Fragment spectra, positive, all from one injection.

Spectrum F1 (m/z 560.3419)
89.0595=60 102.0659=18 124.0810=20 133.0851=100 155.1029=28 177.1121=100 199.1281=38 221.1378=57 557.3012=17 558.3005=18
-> Tentative composition C28H50NO10+. This scan alone may not settle the call. RT = 3.4 min.
Peaks: 221.1378 C10H21O5+; 177.1121 C8H17O4+; 133.0851 C6H13O3+; 89.0595 C4H9O2+

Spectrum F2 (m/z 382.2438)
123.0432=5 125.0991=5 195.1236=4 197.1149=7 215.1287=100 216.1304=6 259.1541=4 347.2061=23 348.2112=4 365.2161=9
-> Ion C17H36NO8+, likely [M+NH4]+ of C17H32O8; structure open. Much of the strong signal is not assigned to this ion. RT = 3.4 min

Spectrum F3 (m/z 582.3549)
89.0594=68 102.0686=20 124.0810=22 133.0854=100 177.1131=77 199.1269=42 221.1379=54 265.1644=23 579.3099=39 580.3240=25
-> By mass alone: 89.0594 C4H9O2+. Formula: undetermined. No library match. RT = 3.4 min

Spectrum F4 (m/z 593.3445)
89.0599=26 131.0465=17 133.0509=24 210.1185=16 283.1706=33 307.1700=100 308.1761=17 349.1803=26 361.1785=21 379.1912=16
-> By mass alone: 133.0509 C6H5N4+, 89.0599 C4H9O2+. Formula: undetermined. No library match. RT = 3.4 min

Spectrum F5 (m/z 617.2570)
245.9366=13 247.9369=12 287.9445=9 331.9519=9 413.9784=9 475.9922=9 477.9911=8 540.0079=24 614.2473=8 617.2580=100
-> Tentative composition C30H42NaO12+. This scan alone may not settle the call. RT = 3.5 min

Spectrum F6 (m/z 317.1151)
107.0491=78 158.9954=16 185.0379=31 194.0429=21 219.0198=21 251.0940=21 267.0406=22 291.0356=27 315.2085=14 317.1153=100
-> Tentative composition C19H18NaO3+. Another ion of the same compound would help confirm this. RT = 3.5 min

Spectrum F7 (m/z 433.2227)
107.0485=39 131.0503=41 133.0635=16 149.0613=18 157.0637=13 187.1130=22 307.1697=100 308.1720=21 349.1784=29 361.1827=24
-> Ion C24H33O7+, likely [M+H]+ of C24H32O7; structure open. This scan alone may not settle the call. RT = 3.5 min.
Peaks: 307.1697 C21H23O2+; 131.0503 C9H7O+; 107.0485 C7H7O+

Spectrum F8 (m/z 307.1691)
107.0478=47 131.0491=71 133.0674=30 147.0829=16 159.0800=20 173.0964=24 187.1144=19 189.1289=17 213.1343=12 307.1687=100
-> The ion is C21H23O2+. Possibly formed in the source. RT = 3.5 min
